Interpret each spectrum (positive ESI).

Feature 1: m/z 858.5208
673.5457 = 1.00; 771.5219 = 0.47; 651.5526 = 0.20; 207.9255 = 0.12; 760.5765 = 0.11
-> C46H78NNaO10P+; most likely C46H78NO10P as [M+Na]+. No structure assigned. A better scan would help confirm this. (p = 0.91). Retention 51.0 min.
Peaks: 207.9255 = CNNaO8P+

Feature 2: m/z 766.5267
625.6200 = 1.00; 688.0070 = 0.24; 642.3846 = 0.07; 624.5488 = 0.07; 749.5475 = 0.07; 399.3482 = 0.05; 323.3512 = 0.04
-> The ion is C43H75NO8P+. What was isolated is the M+2 isotope of that ion. Retention 51.8 min.

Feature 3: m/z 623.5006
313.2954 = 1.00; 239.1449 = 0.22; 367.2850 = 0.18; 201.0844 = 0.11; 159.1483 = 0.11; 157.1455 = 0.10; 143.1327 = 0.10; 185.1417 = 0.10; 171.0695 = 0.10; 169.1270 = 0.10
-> The ion is C41H67O4+. A better scan would help confirm this. Much of the strong signal is not assigned to this ion. Retention 51.9 min.

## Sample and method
Source: Mus musculus
Acquired on: LTQ Orbitrap Velos
Study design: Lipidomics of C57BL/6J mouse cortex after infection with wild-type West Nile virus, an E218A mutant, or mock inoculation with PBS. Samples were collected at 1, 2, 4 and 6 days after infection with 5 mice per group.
Time: 1 days
Method: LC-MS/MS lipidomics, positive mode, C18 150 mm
Strain: C57BL/6J
Material: brain cortex
Treatment: West Nile virus E218A mutant
Extract: MPLEx chloroform/methanol, lipid phase
Title: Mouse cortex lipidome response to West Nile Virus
Tags: omics, lipidomics, WNV
